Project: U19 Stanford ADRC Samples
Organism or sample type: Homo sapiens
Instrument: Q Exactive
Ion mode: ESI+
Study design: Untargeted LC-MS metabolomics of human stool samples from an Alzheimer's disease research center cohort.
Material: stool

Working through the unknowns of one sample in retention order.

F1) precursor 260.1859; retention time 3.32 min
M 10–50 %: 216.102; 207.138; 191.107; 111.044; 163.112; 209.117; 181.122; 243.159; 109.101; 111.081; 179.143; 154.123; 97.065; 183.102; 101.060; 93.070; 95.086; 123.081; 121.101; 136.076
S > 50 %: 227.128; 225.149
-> Composition C13H26NO4+; not identified further. Confidence 1.00.
Peak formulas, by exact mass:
93.070 C7H9+ (loss of C6H17NO4)
95.086 C7H11+ (loss of C6H15NO4)
97.065 C6H9O+ (loss of C7H17NO3)
101.060 C5H9O2+ (loss of C8H17NO2)
109.101 C8H13+ (loss of C5H13NO4)
111.044 C6H7O2+ (loss of C7H19NO2)
111.081 C7H11O+ (loss of C6H15NO3)
121.101 C9H13+ (loss of C4H13NO4)
123.081 C8H11O+ (loss of C5H15NO3)
154.123 C9H16NO+ (loss of C4H10O3)
163.112 C11H15O+ (loss of C2H11NO3)
179.143 C12H19O+ (loss of CH7NO3)
181.122 C11H17O2+ (loss of C2H9NO2)
183.102 C10H15O3+ (loss of C3H11NO)
207.138 C13H19O2+ (loss of 2 H2O + NH3)
225.149 C13H21O3+ (loss of H2O + NH3)
243.159 C13H23O4+ (loss of NH3)

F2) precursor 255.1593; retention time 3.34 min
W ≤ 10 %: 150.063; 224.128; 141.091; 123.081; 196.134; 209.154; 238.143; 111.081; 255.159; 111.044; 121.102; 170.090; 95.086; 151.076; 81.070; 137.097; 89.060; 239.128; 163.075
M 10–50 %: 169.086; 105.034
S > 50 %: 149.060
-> Likely formula C14H22O4 ([M+H]+, ion C14H23O4+). Much of the strong signal is not assigned to this ion.

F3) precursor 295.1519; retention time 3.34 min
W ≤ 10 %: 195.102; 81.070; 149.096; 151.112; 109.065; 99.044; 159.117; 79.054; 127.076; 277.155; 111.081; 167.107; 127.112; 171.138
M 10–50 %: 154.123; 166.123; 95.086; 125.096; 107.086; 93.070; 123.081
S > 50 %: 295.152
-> Composition C14H24NaO5+; not identified further. Another ion of the same compound would help confirm this. Confidence 0.98.
Peak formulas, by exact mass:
79.054 C6H7+
81.070 C6H9+
93.070 C7H9+
95.086 C7H11+
99.044 C5H7O2+ (loss of C9H17NaO3)
107.086 C8H11+ (loss of C6H13NaO5)
109.065 C7H9O+ (loss of C7H15NaO4)
111.081 C7H11O+ (loss of C7H13NaO4)
123.081 C8H11O+ (loss of C6H13NaO4)
125.096 C8H13O+ (loss of C6H11NaO4)
127.076 C7H11O2+ (loss of C7H13NaO3)
127.112 C8H15O+ (loss of C6H9NaO4)
149.096 C10H13O+ (loss of C4H11NaO4)
151.112 C10H15O+ (loss of C4H9NaO4)
159.117 C12H15+ (loss of C2H9NaO5)
167.107 C10H15O2+ (loss of C4H9NaO3)
171.138 C10H19O2+ (loss of C4H5NaO3)
195.102 C11H15O3+ (loss of C3H9NaO2)
295.152 C14H24NaO5+ (precursor)

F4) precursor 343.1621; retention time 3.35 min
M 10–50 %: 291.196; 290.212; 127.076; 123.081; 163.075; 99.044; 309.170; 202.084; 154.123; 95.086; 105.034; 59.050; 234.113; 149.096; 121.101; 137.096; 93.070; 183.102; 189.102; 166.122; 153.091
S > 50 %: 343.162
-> Best ion formula, uncertain: C17H24N2NaO4+. Confidence 0.51.
Peak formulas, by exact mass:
59.050 C3H7O+
93.070 C7H9+
95.086 C7H11+
99.044 C5H7O2+
105.034 C7H5O+
121.101 C9H13+
123.081 C8H11O+
127.076 C7H11O2+
137.096 C9H13O+
149.096 C10H13O+ (loss of C7H11N2NaO3)
153.091 C9H13O2+ (loss of C8H11N2NaO2)
154.123 C9H16NO+ (loss of C8H8NNaO3)
163.075 C10H11O2+ (loss of C7H13N2NaO2)
166.122 C10H16NO+ (loss of C7H8NNaO3)
183.102 C10H15O3+ (loss of C7H9N2NaO)
189.102 C11H13N2O+ (loss of C6H11NaO3)
202.084 C10H13NNaO2+ (loss of C7H11NO2)
234.113 C13H16NO3+ (loss of C4H8NNaO)
343.162 C17H24N2NaO4+ (precursor)
Possible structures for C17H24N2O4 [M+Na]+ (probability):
COC(=O)C(Cc1ccccc1)NC(=O)C(CC(C)C)NC=O: 0.18
none of these: 0.82

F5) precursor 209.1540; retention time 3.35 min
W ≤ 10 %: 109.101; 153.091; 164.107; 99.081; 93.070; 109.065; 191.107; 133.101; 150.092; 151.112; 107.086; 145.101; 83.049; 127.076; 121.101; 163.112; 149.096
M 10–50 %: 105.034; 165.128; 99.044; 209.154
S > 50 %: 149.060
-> Likely formula C13H20O2 ([M+H]+, ion C13H21O2+). Much of the strong signal is not assigned to this ion.

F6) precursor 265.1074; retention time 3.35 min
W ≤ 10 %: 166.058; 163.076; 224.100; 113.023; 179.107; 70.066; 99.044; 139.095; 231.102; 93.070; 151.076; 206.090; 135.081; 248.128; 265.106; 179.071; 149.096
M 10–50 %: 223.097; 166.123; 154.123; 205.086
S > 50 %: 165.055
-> Likely formula C14H16O5 ([M+H]+, ion C14H17O5+). Confidence 0.72.
Peak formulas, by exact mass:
113.023 C5H5O3+ (loss of C9H12O2)
163.076 C10H11O2+ (loss of C4H6O3)
165.055 C9H9O3+ (loss of C5H8O2)
205.086 C12H13O3+ (loss of C2H4O2)
223.097 C12H15O4+ (loss of C2H2O)
265.106 C14H17O5+ (precursor)

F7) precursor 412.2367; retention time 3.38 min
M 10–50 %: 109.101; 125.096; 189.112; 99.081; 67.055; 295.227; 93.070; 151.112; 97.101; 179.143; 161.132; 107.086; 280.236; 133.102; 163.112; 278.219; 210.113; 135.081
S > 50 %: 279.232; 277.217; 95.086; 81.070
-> Likely formula C18H34O7S ([M+NH4]+, ion C18H38NO7S+). Confidence 0.83.
Peak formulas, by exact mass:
67.055 C5H7+
81.070 C6H9+
93.070 C7H9+
95.086 C7H11+
97.101 C7H13+
99.081 C6H11O+
107.086 C8H11+
109.101 C8H13+
125.096 C8H13O+
133.102 C10H13+
135.081 C9H11O+
151.112 C10H15O+
161.132 C12H17+
163.112 C11H15O+
179.143 C12H19O+
189.112 C9H17O4+
210.113 C11H16NO3+

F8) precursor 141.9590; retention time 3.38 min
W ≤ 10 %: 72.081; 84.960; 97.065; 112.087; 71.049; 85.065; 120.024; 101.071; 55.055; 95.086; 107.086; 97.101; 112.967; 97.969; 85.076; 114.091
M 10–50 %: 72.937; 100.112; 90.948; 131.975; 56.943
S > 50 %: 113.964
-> Reads as inorganic or metal-containing ion. Confidence 0.80.

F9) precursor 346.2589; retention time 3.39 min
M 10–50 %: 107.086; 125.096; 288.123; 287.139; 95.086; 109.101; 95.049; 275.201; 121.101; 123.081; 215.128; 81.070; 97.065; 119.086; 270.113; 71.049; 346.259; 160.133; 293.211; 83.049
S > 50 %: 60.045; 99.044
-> Best ion formula, uncertain: C18H36NO5+. Confidence 0.63.
Peak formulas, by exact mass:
60.045 C2H6NO+
71.049 C4H7O+
81.070 C6H9+
83.049 C5H7O+
95.049 C6H7O+
95.086 C7H11+
97.065 C6H9O+
99.044 C5H7O2+
107.086 C8H11+
109.101 C8H13+
119.086 C9H11+
121.101 C9H13+
123.081 C8H11O+
125.096 C8H13O+
160.133 C8H18NO2+ (loss of C10H18O3)
215.128 C11H19O4+ (loss of C7H17NO)
275.201 C18H27O2+ (loss of H9NO3)
293.211 C18H29O3+ (loss of 2 H2O + NH3)
346.259 C18H36NO5+ (precursor)

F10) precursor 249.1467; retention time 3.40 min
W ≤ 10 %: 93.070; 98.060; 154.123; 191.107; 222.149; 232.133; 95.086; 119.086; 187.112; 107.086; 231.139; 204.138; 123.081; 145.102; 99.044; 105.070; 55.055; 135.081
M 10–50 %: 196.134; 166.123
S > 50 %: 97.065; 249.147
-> Likely formula C13H22O3 ([M+Na]+, ion C13H22NaO3+). Another ion of the same compound would help confirm this. Confidence 0.89.
Peak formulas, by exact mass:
93.070 C7H9+ (loss of C6H13NaO3)
95.086 C7H11+ (loss of C6H11NaO3)
97.065 C6H9O+ (loss of C7H13NaO2)
107.086 C8H11+ (loss of C5H11NaO3)
119.086 C9H11+ (loss of C4H11NaO3)
123.081 C8H11O+ (loss of C5H11NaO2)
145.102 C11H13+ (loss of C2H9NaO3)
249.147 C13H22NaO3+ (precursor)

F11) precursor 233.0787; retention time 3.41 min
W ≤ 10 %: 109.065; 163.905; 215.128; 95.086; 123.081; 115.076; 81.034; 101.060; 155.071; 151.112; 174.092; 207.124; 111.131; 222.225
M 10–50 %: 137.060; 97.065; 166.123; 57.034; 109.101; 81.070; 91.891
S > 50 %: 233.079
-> Best ion formula, uncertain: C11H14NaO4+. Confidence 0.63.
Peak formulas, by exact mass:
57.034 C3H5O+ (loss of C8H9NaO3)
81.034 C5H5O+ (loss of C6H9NaO3)
81.070 C6H9+ (loss of C5H5NaO4)
95.086 C7H11+ (loss of C4H3NaO4)
97.065 C6H9O+ (loss of C5H5NaO3)
101.060 C5H9O2+ (loss of C6H5NaO2)
109.065 C7H9O+ (loss of C4H5NaO3)
109.101 C8H13+ (loss of C3HNaO4)
115.076 C6H11O2+ (loss of C5H3NaO2)
123.081 C8H11O+ (loss of C3H3NaO3)
137.060 C8H9O2+ (loss of C3H5NaO2)
155.071 C8H11O3+ (loss of C3H3NaO)
233.079 C11H14NaO4+ (precursor)
Possible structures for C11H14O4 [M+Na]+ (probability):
2-(4-ethoxy-3-methoxyphenyl)acetic acid, CCOc1ccc(CC(=O)O)cc1OC: 0.10
2-(4-propoxyphenoxy)acetic acid, CCCOc1ccc(OCC(=O)O)cc1: 0.05
none of these: 0.85

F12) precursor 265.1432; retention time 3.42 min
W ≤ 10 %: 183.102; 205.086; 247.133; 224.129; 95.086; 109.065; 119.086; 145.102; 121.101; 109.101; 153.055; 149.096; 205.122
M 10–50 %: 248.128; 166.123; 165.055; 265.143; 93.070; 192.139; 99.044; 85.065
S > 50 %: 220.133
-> Best ion formula, uncertain: C15H21O4+. Much of the strong signal is not assigned to this ion.

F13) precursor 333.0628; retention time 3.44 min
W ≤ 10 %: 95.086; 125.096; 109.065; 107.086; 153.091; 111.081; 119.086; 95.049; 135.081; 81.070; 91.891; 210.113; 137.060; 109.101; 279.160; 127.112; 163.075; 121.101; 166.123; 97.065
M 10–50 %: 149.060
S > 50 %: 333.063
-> [M+Na]+ of C12H14N4O4S; best candidate, uncertain: Sulfadimethoxine, COc1cc(NS(=O)(=O)c2ccc(N)cc2)nc(OC)n1. Likely class: Benzene and substituted derivatives. Another ion of the same compound would help confirm this. Confidence 0.70.
Peak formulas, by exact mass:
81.070 C6H9+
95.049 C6H7O+
95.086 C7H11+
97.065 C6H9O+
107.086 C8H11+
109.065 C7H9O+
109.101 C8H13+
111.081 C7H11O+
119.086 C9H11+
121.101 C9H13+
125.096 C8H13O+
135.081 C9H11O+ (loss of C3H3N4NaO3S)
137.060 C8H9O2+ (loss of C4H5N4NaO2S)
149.060 C9H9O2+ (loss of C3H5N4NaO2S)
153.091 C9H13O2+ (loss of C3HN4NaO2S)
163.075 C10H11O2+ (loss of C2H3N4NaO2S)
333.063 C12H14N4NaO4S+ (precursor)

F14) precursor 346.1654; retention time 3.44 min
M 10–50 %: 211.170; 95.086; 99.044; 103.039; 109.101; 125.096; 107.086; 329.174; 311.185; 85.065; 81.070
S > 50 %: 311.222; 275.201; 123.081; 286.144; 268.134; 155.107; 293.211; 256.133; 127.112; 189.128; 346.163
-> Losses from the precursor: C2H4O2 to 286.144. Fragments with one fitting formula: 155.107 C9H15O2+, 127.112 C8H15O+, 125.096 C8H13O+, 123.081 C8H11O+, 109.101 C8H13+, 107.086 C8H11+, 103.039 C4H7O3+, 99.044 C5H7O2+, 95.086 C7H11+, 85.065 C5H9O+, 81.070 C6H9+.

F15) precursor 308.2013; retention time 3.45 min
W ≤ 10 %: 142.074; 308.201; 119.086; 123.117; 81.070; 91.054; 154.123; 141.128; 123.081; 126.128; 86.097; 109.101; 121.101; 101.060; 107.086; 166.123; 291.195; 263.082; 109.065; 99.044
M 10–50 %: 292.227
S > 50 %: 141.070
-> Best ion formula, uncertain: C21H26NO+. Likely class: Naphthalenes. Confidence 0.82.
Peak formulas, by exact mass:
81.070 C6H9+
91.054 C7H7+
119.086 C9H11+ (loss of C12H15NO)
123.117 C9H15+ (loss of C12H11NO)
141.070 C11H9+ (loss of C10H17NO)
141.128 C9H17O+ (loss of C12H9N)
154.123 C9H16NO+ (loss of C12H10)
308.201 C21H26NO+ (precursor)
